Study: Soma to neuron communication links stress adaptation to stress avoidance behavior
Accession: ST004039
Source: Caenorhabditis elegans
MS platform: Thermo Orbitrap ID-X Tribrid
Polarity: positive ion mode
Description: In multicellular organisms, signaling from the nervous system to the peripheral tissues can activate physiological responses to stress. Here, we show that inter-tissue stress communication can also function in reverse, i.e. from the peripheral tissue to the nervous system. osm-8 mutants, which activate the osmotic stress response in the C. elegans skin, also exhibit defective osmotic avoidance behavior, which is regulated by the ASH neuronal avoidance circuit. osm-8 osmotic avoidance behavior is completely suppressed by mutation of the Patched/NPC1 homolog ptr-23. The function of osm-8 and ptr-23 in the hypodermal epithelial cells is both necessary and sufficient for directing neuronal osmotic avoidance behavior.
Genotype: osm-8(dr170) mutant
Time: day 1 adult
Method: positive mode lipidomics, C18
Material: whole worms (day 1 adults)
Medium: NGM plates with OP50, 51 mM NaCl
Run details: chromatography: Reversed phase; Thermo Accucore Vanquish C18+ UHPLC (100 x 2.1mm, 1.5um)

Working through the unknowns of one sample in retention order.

{"title": "S1", "retention_time_s": 51, "parent_mz": 399.1552, "collision_energy": 30, "MZ": [118.065, 119.085, 120.044, 138.055, 184.075, 226.087], "rel_int": [14, 7, 100, 13, 5, 10], "ion": ["C8H8N+", "C9H11+", "C7H6NO+", "C7H8NO2+", "C12H10NO+", ""]}
Call: Tentatively Nc1ccccc1C(=O)OCC1OC(n2ccc3ccccc32)C(O)C(O)C1O (C21H22N2O6, [M+H]+). (p = 0.66).
Ranked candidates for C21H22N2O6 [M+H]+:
- Nc1ccccc1C(=O)OCC1OC(n2ccc3ccccc32)C(O)C(O)C1O, p=0.66
- none of these, p=0.34

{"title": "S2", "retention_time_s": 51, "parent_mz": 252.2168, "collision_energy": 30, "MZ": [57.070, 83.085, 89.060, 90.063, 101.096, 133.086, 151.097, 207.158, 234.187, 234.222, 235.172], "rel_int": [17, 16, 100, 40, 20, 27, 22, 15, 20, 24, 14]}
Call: Precursor loses C2H7N to 207.158. Small ions: 151.097 C6H15O4+.

{"title": "S3", "retention_time_s": 52, "parent_mz": 393.2860, "collision_energy": 30, "MZ": [113.060, 156.040, 184.170, 236.103, 237.106, 253.129, 293.161, 294.164, 376.259, 377.262], "rel_int": [5, 5, 15, 94, 6, 22, 70, 5, 100, 6], "ion": ["C6H9O2+", "C5H6N3O3+", "C11H22NO+", "C11H14N3O3+", "", "C11H17N4O3+", "C14H21N4O3+", "", "C21H34N3O3+ (loss of NH3)", ""]}
Call: Ion formula probably C21H37N4O3+. (p = 0.55) The spectrum may be mixed.

{"title": "S4", "retention_time_s": 52, "parent_mz": 256.1906, "collision_energy": 30, "MZ": [102.091, 114.072, 123.117, 124.075, 180.139, 180.174, 181.158, 193.139, 196.171, 198.150, 220.207, 238.187, 238.218, 256.187], "rel_int": [83, 38, 60, 23, 30, 72, 19, 23, 24, 26, 30, 26, 95, 100], "ion": ["C5H12NO+", "", "C9H15+", "C7H10NO+", "C11H18NO+ (loss of C3H8O2)", "C12H22N+ (loss of C2H4O3)", "C12H21O+ (loss of C2H5NO2)", "", "", "", "", "", "", ""]}
Call: Ion formula probably C14H26NO3+. (p = 0.79) The spectrum may be mixed.

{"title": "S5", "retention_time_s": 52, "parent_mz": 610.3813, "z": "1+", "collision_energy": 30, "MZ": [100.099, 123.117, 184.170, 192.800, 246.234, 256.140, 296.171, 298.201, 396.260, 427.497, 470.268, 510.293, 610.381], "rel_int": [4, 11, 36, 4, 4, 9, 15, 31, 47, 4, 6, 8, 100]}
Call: Ion formula probably C26H58NO14+. The selected precursor is its M+2 isotope peak.

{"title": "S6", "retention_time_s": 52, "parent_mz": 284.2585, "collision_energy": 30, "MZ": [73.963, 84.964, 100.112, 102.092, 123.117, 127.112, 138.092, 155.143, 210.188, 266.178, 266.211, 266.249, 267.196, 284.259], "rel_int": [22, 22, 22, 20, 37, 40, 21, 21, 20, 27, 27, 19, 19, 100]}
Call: Ion formula probably C17H34NO2+. The spectrum may be mixed.

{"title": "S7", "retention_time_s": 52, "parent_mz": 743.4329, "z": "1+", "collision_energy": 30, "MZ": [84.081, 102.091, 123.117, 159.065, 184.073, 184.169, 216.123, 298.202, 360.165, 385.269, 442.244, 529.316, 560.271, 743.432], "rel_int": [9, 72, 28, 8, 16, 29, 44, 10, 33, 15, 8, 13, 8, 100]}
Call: Small ions: 123.117 C9H15+, 102.091 C5H12NO+, 84.081 C5H10N+.

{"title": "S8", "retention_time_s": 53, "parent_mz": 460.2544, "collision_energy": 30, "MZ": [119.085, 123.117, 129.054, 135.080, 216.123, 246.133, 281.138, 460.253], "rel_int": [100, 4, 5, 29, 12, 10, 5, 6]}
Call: Tentative formulas, best first: C22H38NO9+, score 0.92. The first would be C22H34O9 as [M+NH4]+. Assuming C22H38NO9+: fragments: 281.138 C15H21O5+, 246.133 C11H20NO5+, 216.123 C10H18NO4+, 135.080 C9H11O+, 129.054 C6H9O3+, 123.117 C9H15+, 119.085 C9H11+. The spectrum may be mixed.

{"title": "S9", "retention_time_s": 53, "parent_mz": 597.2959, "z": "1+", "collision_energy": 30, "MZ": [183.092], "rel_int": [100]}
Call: Tentative formulas, best first: C34H43F2N2O3S+, score 0.47.

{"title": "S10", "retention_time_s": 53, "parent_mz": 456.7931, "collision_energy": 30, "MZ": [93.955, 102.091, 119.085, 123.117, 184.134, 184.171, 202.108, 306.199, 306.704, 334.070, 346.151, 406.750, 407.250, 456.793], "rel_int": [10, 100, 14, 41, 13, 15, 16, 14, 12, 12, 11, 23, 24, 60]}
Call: Small ions: 119.085 C9H11+, 102.091 C5H12NO+. The spectrum may be mixed.

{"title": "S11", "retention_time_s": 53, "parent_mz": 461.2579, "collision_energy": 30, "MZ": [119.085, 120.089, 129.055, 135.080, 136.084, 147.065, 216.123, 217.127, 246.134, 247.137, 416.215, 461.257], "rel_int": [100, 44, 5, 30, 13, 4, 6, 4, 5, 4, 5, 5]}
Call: Small ions: 135.080 C9H11O+, 119.085 C9H11+. The spectrum may be mixed.

{"title": "S12", "retention_time_s": 53, "parent_mz": 288.2168, "collision_energy": 30, "MZ": [88.076, 106.086, 113.096, 126.892, 128.107, 135.117, 137.130, 147.813, 156.146, 193.159, 253.177], "rel_int": [28, 100, 24, 21, 21, 51, 28, 23, 24, 30, 43], "ion": ["C4H10NO+", "C4H12NO2+", "C7H13O+", "", "C7H14NO+", "C10H15+", "", "", "", "C13H21O+ (loss of C2H9NO3)", ""]}
Call: Ion formula probably C15H30NO4+. (p = 0.88) The spectrum may be mixed.

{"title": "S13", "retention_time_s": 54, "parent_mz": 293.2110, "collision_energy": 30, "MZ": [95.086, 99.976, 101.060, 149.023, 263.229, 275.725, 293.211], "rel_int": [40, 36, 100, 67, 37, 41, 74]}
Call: Ion formula probably C18H29O3+. This scan alone may not settle the call.

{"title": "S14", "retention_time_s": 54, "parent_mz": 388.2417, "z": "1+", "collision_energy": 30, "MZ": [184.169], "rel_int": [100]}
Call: Tentative formulas, best first: C22H34N3OS+, score 0.74. The first would be C22H33N3OS as [M+H]+.

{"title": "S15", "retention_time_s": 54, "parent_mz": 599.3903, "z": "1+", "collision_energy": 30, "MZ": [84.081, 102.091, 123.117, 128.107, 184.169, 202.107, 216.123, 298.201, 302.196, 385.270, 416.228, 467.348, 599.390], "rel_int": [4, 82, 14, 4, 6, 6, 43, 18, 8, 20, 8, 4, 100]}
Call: Tentative formulas, best first: C31H55N2O9+, score 0.54. Assuming C31H55N2O9+: fragment formulas: 467.348 C26H47N2O5+, 416.228 C20H34NO8+, 385.270 C20H37N2O5+, 302.196 C15H28NO5+, 298.201 C16H28NO4+, 216.123 C10H18NO4+, 202.107 C9H16NO4+, 184.169 C11H22NO+, 128.107 C7H14NO+, 123.117 C9H15+, 102.091 C5H12NO+, 84.081 C5H10N+.

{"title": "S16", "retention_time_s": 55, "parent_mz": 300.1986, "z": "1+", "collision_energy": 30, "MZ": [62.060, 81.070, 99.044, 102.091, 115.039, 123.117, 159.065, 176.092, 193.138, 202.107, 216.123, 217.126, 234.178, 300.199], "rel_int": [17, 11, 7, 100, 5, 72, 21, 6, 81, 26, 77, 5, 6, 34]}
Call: Reads as multiply charged ion. This ion alone may not settle the call. (p = 0.90)

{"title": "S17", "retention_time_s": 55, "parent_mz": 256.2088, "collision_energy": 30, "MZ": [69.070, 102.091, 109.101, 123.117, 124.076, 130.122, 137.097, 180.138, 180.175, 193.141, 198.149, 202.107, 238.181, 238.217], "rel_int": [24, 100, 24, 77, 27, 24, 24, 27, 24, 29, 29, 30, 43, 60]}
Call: Small ions: 123.117 C9H15+, 109.101 C8H13+, 69.070 C5H9+. The spectrum may be mixed.

{"title": "S18", "retention_time_s": 55, "parent_mz": 271.1902, "collision_energy": 30, "MZ": [58.065, 109.102, 113.060, 113.096, 115.076, 122.034, 127.076, 127.112, 139.111, 167.107, 169.974, 184.900], "rel_int": [48, 58, 64, 52, 74, 47, 72, 100, 59, 78, 43, 54], "ion": ["", "C8H13+", "C6H9O2+", "C7H13O+", "C6H11O2+", "", "C7H11O2+", "C8H15O+", "C9H15O+", "", "", ""]}
Call: Ion formula probably C15H27O4+. (p = 0.55)

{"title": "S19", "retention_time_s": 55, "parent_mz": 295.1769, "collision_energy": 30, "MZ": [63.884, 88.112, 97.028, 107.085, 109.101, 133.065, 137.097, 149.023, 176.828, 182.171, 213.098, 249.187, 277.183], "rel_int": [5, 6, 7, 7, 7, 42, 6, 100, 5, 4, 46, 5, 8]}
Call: Tentative formulas, best first: C14H23N4O3+, score 0.23. Small ions: 109.101 C8H13+, 107.085 C8H11+, 88.112 C5H14N+. The spectrum may be mixed.

{"title": "S20", "retention_time_s": 55, "parent_mz": 316.2480, "collision_energy": 30, "MZ": [60.081, 62.060, 84.080, 102.091, 115.038, 123.117, 159.065, 176.092, 184.169, 216.123], "rel_int": [6, 7, 5, 100, 4, 36, 6, 20, 86, 57], "ion": ["C3H10N+", "C2H8NO+", "C5H10N+", "C5H12NO+", "C5H7O3+", "C9H15+", "C7H11O4+", "C7H14NO4+", "C11H22NO+", "C10H18NO4+"]}
Call: Ion formula probably C17H34NO4+. (p = 0.55) The spectrum may be mixed.

{"title": "S21", "retention_time_s": 55, "parent_mz": 267.1955, "collision_energy": 30, "MZ": [77.925, 107.086, 113.060, 121.101, 123.080, 147.118, 231.176], "rel_int": [85, 74, 96, 89, 100, 82, 77], "ion": ["", "C8H11+", "C6H9O2+", "C9H13+", "C8H11O+", "", ""]}
Call: Ion formula probably C16H27O3+. (p = 0.81) The spectrum may be mixed.
Ranked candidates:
- Juvenile hormone III diol, COC(=O)C=C(C)CCC=C(C)CCC(O)C(C)(C)O as [M+H-H2O]+, p=0.08
- (4-hydroxy-1-adamantyl)methyl 2-methylbutanoate, CCC(C)C(=O)OCC12CC3CC(C1)C(O)C(C3)C2 as [M+H]+, p=0.03
- none of these, p=0.89

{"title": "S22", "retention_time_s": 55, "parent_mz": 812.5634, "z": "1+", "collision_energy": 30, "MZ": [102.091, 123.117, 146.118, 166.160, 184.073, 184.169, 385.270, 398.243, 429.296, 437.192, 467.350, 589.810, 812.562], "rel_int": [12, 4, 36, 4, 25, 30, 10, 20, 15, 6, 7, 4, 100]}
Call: Small ions: 146.118 C7H16NO2+, 123.117 C9H15+, 102.091 C5H12NO+.

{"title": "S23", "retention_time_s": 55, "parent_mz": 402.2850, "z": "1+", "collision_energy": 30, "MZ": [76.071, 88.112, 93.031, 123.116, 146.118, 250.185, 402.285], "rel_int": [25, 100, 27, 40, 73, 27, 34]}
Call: Small ions: 146.118 C7H16NO2+, 88.112 C5H14N+. The spectrum may be mixed.

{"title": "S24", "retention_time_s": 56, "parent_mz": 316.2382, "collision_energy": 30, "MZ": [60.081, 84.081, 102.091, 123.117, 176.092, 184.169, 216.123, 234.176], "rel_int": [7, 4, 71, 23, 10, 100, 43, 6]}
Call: Small ions: 123.117 C9H15+, 102.091 C5H12NO+, 60.081 C3H10N+. The spectrum may be mixed.

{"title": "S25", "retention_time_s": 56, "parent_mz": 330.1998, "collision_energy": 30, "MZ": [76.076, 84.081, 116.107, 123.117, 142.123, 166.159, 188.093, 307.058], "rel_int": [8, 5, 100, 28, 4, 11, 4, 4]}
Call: Small ions: 166.159 C11H20N+, 123.117 C9H15+, 116.107 C6H14NO+, 76.076 C3H10NO+. The spectrum may be mixed.

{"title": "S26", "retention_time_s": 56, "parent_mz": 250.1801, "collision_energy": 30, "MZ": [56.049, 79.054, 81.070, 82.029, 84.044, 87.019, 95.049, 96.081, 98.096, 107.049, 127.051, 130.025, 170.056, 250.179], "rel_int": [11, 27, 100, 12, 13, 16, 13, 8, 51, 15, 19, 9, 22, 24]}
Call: Small ions: 107.049 C7H7O+, 98.096 C6H12N+, 96.081 C6H10N+, 95.049 C6H7O+, 84.044 C4H6NO+, 82.029 C4H4NO+, 81.070 C6H9+, 79.054 C6H7+, 56.049 C3H6N+. The spectrum may be mixed.

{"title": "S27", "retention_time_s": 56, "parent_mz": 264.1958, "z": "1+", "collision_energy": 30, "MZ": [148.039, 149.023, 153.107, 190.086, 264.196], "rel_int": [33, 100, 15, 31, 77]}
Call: Ion formula probably C16H26NO2+. This scan alone may not settle the call. Some main peaks are unassigned, so the spectrum may be mixed.

{"title": "S28", "retention_time_s": 57, "parent_mz": 251.2005, "collision_energy": 30, "MZ": [57.070, 89.060, 95.049, 98.096, 109.101, 121.102, 123.117, 127.112, 135.117, 137.132, 191.143, 222.915, 233.155], "rel_int": [25, 100, 27, 25, 43, 34, 43, 50, 31, 33, 27, 23, 33], "ion": ["C4H9+", "", "C6H7O+", "", "C8H13+", "C9H13+", "C9H15+", "C8H15O+", "C10H15+", "C10H17+", "C13H19O+ (loss of C3H8O)", "", ""]}
Call: Ion formula probably C16H27O2+. (p = 0.79) The spectrum may be mixed.
Ranked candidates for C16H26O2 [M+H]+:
- C=CC(C)(CCC=C(C)CCC=C(C)C)OC=O, p=0.14
- C=C(C)C(=O)OC1(CC)CC2CCC1(C)C2(C)C, p=0.07
- none of these, p=0.79

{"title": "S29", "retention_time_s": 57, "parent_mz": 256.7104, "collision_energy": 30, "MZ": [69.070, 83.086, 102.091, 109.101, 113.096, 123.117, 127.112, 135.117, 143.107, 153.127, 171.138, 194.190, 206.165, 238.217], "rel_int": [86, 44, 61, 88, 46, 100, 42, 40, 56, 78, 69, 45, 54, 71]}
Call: No confident match or formula. The spectrum may be mixed.
